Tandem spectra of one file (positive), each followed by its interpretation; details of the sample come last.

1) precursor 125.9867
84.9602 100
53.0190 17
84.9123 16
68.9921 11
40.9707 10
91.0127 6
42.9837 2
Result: Likely inorganic or metal-containing ion. This scan alone may not settle the call. Estimated probability 0.73. tR 1.9 min.

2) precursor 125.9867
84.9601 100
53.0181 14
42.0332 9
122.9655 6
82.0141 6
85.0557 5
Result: Likely inorganic or metal-containing ion. This scan alone may not settle the call. Estimated probability 0.70. tR 1.9 min.

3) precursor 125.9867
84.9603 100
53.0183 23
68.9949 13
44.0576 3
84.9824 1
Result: Likely inorganic or metal-containing ion. This scan alone may not settle the call. Estimated probability 0.72. tR 1.9 min.

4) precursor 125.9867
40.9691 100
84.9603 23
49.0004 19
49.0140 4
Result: Likely inorganic or metal-containing ion. This scan alone may not settle the call. Estimated probability 0.76. tR 1.9 min.

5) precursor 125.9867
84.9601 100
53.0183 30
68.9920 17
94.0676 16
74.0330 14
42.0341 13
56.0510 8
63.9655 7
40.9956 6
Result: Likely inorganic or metal-containing ion. This scan alone may not settle the call. Estimated probability 0.66. tR 2.0 min.

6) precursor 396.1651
289.1448 100 C17H21O4+
317.1390 94 C18H21O5+ (CH5NO3 lost)
57.0692 37 C4H9+
350.1589 35 C18H24NO6+ (CH2O2 lost)
332.1481 32 C18H22NO5+ (CH2O2 + H2O lost)
217.0120 22
209.0424 21 C10H9O5+
314.1390 18 C18H20NO4+ (CH6O4 lost)
315.1220 18 C18H19O5+ (CH7NO3 lost)
147.0437 17 C9H7O2+
163.0388 16 C9H7O3+
233.0434 16 C12H9O5+
271.1357 11
286.1406 11
Result: Ion formula probably C19H26NO8+. Estimated probability 0.75. tR 2.0 min.

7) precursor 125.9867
84.9606 100 CH3Cl2+ (C2H3N lost)
53.0194 29
40.9695 18
68.9952 15
93.9506 8
Result: Ion formula probably C3H6Cl2N+. Estimated probability 0.55. tR 2.1 min.
Possible structures for C3H5Cl2N [M+H]+ (probability): 1,1-dichloroprop-2-en-1-amine, C=CC(N)(Cl)Cl: 0.11; 1,2-dichloroprop-1-en-1-amine, CC(Cl)=C(N)Cl: 0.04; 3-chloropropanimidoyl chloride, N=C(Cl)CCCl: 0.03; something else: 0.82

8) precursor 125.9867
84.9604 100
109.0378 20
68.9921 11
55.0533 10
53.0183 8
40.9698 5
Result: Likely inorganic or metal-containing ion. This scan alone may not settle the call. Estimated probability 0.73. tR 2.1 min.

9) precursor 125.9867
84.9603 100 CH3Cl2+ (C2H3N lost)
40.9692 56
99.0633 10
40.9881 9
Result: Ion formula probably C3H6Cl2N+. Estimated probability 0.51. tR 2.1 min.
Possible structures for C3H5Cl2N [M+H]+ (probability): 1,1-dichloroprop-2-en-1-amine, C=CC(N)(Cl)Cl: 0.11; 1,2-dichloroprop-1-en-1-amine, CC(Cl)=C(N)Cl: 0.03; 3-chloropropanimidoyl chloride, N=C(Cl)CCCl: 0.03; something else: 0.83

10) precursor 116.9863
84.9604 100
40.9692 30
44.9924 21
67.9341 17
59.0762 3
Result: Likely inorganic or metal-containing ion. This scan alone may not settle the call. Estimated probability 0.74. tR 2.1 min.

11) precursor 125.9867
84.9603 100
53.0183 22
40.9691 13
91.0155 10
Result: Likely inorganic or metal-containing ion. This scan alone may not settle the call. Estimated probability 0.70. tR 2.2 min.

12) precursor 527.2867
527.2864 100 C28H39N4O6+ (precursor)
281.1498 53
247.1442 39 C14H19N2O2+
346.2115 38
219.1501 23 C13H19N2O+
72.0806 19 C4H10N+
182.0820 11 C9H12NO3+
248.1464 6
282.1520 5
301.1906 5 C18H25N2O2+
120.0806 4 C8H10N+
55.0557 4 C4H7+
364.2224 4
380.2153 4
Result: Likely Bilaid B, CC(C)C(NC(=O)C(N)Cc1ccccc1)C(=O)NC(C(=O)NC(Cc1ccc(O)cc1)C(=O)O)C(C)C or a close isomer (C28H38N4O6, [M+H]+). Estimated probability 0.73. tR 2.3 min.
Possible structures for C28H38N4O6 [M+H]+ (probability): Bilaid B, CC(C)C(NC(=O)C(N)Cc1ccccc1)C(=O)NC(C(=O)NC(Cc1ccc(O)cc1)C(=O)O)C(C)C: 0.73; something else: 0.27

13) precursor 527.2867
247.1441 100 C14H19N2O2+
72.0805 83 C4H10N+
219.1495 77 C13H19N2O+
281.1483 58 C14H21N2O4+
120.0807 45 C8H10N+
182.0807 21 C9H12NO3+
171.1486 15 C9H19N2O+
346.2130 8
527.2812 7 C28H39N4O6+ (precursor)
42.0352 6 C2H4N+
248.1464 5
103.0552 4 C8H7+
199.1415 4 C10H19N2O2+
481.2831 4 C27H37N4O4+ (CH2O2 lost)
Result: Tentatively Bilaid B, CC(C)C(NC(=O)C(N)Cc1ccccc1)C(=O)NC(C(=O)NC(Cc1ccc(O)cc1)C(=O)O)C(C)C or a related isomer (C28H38N4O6, [M+H]+). Estimated probability 0.64. tR 2.3 min.
Possible structures for C28H38N4O6 [M+H]+ (probability): Bilaid B, CC(C)C(NC(=O)C(N)Cc1ccccc1)C(=O)NC(C(=O)NC(Cc1ccc(O)cc1)C(=O)O)C(C)C: 0.64; something else: 0.36

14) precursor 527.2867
72.0806 100 C4H10N+
120.0808 98 C8H10N+
219.1489 17 C13H19N2O+
55.0536 6 C4H7+
136.0749 4 C8H10NO+
182.0820 4 C9H12NO3+
247.1420 3
165.0538 3
166.0588 2
73.0844 1
103.0563 1
Result: Tentatively Val-Phe-Val-Tyr, CC(C)C(N)C(=O)NC(Cc1ccccc1)C(=O)NC(C(=O)NC(Cc1ccc(O)cc1)C(=O)O)C(C)C or a related isomer (C28H38N4O6, [M+H]+). Estimated probability 0.52. tR 2.3 min.
Possible structures for C28H38N4O6 [M+H]+ (probability): Bilaid B, CC(C)C(NC(=O)C(N)Cc1ccccc1)C(=O)NC(C(=O)NC(Cc1ccc(O)cc1)C(=O)O)C(C)C: 0.30; Val-Phe-Val-Tyr, CC(C)C(N)C(=O)NC(Cc1ccccc1)C(=O)NC(C(=O)NC(Cc1ccc(O)cc1)C(=O)O)C(C)C: 0.10; something else: 0.60

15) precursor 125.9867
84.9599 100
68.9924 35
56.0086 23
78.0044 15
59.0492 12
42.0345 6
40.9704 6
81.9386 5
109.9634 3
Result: Likely inorganic or metal-containing ion. This scan alone may not settle the call. Estimated probability 0.52. tR 2.3 min.

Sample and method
Sample origin: Penicillium phoeniceum
Acquired on: 6545 Q-TOF LC/MS
Extract: diluted in acetonitrile
Strain: DTO 259-B9
Genotype: wild type
Medium: CY30
Time: 11 days
Project: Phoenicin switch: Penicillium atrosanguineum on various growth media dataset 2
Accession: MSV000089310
